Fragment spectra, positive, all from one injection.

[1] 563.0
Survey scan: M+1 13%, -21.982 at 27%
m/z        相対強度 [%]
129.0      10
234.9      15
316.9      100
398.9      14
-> Likely inorganic or metal-containing ion. (p = 0.80). Retention time: 5.6 min.

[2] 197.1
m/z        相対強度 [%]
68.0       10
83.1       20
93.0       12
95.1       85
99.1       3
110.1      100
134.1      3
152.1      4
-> C8H13N4O2+; most likely C8H12N4O2 as [M+H]+. No structure assigned. Likely class: Carboxylic acids and derivatives. (p = 0.90). Retention time: 5.7 min.
Candidates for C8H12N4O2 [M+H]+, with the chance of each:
2-acetamido-3-(1H-imidazol-5-yl)propanamide, CC(=O)NC(Cc1cnc[nH]1)C(N)=O (43%)
N-acetyl-2-amino-3-(1H-imidazol-5-yl)propanamide, CC(=O)NC(=O)C(N)Cc1cnc[nH]1 (32%)
not listed (25%)

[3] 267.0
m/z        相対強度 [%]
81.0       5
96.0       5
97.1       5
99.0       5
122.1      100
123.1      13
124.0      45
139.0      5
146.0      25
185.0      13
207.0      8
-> Best ion formula, uncertain: C7H9ClN6NaO2+. (p = 0.58). Retention time: 5.9 min.

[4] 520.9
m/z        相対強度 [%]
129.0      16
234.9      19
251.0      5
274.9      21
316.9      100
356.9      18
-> Likely inorganic or metal-containing ion. (p = 0.80). Retention time: 5.6 min.

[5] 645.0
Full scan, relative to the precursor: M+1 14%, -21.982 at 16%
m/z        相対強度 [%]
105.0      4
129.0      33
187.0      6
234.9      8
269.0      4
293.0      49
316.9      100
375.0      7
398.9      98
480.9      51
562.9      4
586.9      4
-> Likely inorganic or metal-containing ion. (p = 0.80). Retention time: 5.5 min.

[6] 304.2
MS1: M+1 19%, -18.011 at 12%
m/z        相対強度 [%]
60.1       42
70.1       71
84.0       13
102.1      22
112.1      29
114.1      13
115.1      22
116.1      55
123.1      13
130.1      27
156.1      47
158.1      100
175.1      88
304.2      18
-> Best ion formula, uncertain: C14H26NO6+. The call may need more than this one scan. Retention time: 6.2 min.

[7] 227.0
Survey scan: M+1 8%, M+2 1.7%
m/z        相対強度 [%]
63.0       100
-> Likely inorganic or metal-containing ion. This scan alone may not settle the call. (p = 0.78). Retention time: 5.5 min.

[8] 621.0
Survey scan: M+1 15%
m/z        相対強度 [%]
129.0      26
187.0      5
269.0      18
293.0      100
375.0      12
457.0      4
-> Likely inorganic or metal-containing ion. (p = 0.80). Retention time: 5.5 min.

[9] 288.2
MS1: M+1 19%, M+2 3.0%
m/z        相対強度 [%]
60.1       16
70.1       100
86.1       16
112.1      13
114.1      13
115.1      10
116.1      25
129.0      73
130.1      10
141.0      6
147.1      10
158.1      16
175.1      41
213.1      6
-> Best ion formula, uncertain: C14H26NO5+. The call may need more than this one scan. Retention time: 5.8 min.

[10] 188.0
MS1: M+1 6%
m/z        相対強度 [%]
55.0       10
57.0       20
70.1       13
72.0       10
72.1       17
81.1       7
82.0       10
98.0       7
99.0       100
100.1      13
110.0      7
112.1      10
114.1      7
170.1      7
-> Likely inorganic or metal-containing ion. (p = 0.80). Retention time: 5.4 min.

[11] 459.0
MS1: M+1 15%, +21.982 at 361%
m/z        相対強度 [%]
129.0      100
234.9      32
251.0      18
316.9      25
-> Likely inorganic or metal-containing ion. (p = 0.80). Retention time: 5.6 min.

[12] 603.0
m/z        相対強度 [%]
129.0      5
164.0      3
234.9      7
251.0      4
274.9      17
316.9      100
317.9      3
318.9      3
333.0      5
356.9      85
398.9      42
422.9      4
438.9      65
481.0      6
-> Likely inorganic or metal-containing ion. (p = 0.80). Retention time: 5.6 min.

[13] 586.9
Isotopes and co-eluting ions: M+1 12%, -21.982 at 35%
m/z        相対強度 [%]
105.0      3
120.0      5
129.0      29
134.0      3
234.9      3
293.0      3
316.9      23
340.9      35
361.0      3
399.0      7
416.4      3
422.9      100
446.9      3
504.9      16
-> Likely inorganic or metal-containing ion. (p = 0.80). Retention time: 5.6 min.

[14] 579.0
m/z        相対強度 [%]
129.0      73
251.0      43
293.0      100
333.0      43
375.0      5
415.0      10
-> Likely inorganic or metal-containing ion. (p = 0.80). Retention time: 5.6 min.

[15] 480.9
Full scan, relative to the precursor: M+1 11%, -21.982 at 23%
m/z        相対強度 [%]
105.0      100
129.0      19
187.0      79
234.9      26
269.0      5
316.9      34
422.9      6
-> Likely inorganic or metal-containing ion. This scan alone may not settle the call. (p = 0.78). Retention time: 5.6 min.

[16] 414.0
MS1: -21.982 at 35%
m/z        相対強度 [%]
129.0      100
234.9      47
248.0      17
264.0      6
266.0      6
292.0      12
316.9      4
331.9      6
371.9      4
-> Likely inorganic or metal-containing ion. This scan alone may not settle the call. (p = 0.76). Retention time: 5.7 min.

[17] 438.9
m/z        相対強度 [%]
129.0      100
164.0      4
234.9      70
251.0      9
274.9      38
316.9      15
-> Likely inorganic or metal-containing ion. (p = 0.80). Retention time: 5.6 min.

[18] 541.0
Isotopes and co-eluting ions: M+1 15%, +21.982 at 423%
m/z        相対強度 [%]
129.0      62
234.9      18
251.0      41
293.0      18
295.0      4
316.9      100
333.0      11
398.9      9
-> Likely inorganic or metal-containing ion. (p = 0.80). Retention time: 5.6 min.

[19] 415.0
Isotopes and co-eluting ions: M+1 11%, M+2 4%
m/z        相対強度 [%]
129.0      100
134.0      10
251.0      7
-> Likely inorganic or metal-containing ion. This scan alone may not settle the call. (p = 0.78). Retention time: 5.6 min.

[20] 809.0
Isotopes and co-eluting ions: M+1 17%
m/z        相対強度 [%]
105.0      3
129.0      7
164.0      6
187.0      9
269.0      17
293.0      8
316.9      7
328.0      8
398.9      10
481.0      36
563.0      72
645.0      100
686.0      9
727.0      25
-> Reads as salt cluster ion (C16H26O22SNa9+). (p = 0.53). Retention time: 5.6 min.

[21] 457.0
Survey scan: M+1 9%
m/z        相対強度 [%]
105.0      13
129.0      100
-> Likely inorganic or metal-containing ion. (p = 0.80). Retention time: 5.6 min.

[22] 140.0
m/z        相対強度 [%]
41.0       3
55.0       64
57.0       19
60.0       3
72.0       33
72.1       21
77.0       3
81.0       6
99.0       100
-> Likely inorganic or metal-containing ion. (p = 0.80). Retention time: 5.2 min.

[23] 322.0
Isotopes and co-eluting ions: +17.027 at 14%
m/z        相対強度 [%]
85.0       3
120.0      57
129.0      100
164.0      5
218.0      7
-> Likely inorganic or metal-containing ion. (p = 0.80). Retention time: 5.6 min.

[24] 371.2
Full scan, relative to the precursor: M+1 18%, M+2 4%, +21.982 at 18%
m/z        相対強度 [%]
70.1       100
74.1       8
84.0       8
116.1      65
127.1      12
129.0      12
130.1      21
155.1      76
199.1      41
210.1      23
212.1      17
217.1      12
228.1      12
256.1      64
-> Best ion formula, uncertain: C12H28N8NaO4+. Another ion of the same compound would help confirm this. Retention time: 5.7 min.

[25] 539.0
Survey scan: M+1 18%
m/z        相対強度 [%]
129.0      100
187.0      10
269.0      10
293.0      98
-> Likely inorganic or metal-containing ion. (p = 0.80). Retention time: 5.5 min.

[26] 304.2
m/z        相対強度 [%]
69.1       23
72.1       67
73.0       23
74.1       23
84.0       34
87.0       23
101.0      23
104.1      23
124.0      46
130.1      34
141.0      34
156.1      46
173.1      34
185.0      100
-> Best ion formula, uncertain: C16H22N3O3+. The call may need more than this one scan. Retention time: 6.0 min.

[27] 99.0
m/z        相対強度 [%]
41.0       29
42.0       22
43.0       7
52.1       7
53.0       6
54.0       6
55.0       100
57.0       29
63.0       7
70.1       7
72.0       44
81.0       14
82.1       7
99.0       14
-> Likely inorganic or metal-containing ion. This scan alone may not settle the call. (p = 0.78). Retention time: 5.2 min.

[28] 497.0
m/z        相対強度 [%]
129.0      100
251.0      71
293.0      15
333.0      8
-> Likely inorganic or metal-containing ion. (p = 0.80). Retention time: 5.6 min.

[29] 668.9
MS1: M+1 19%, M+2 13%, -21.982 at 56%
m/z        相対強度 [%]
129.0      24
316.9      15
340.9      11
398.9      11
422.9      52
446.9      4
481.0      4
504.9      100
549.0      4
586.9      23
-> Likely inorganic or metal-containing ion. (p = 0.80). Retention time: 5.6 min.

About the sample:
Organism: Homo sapiens
Mass spectrometer: ABI Sciex 6600 TripleTOF
Preparation in this study: Cells extracted with acetonitrile:methanol:water 2:2:1 with labeled internal standards, homogenized, sonicated, dried, reconstituted in 50% acetonitrile; HILIC (BEH Amide) UPLC with TripleTOF 6600 IDA, positive mode.
Run details: genotype: YEATS4 knockdown; material: breast cancer cells; strain: MCF-7; chromatography: Reversed phase; ACQUITY UPLC BEH Amide (100 x 2.1mm,1.7um)
Project: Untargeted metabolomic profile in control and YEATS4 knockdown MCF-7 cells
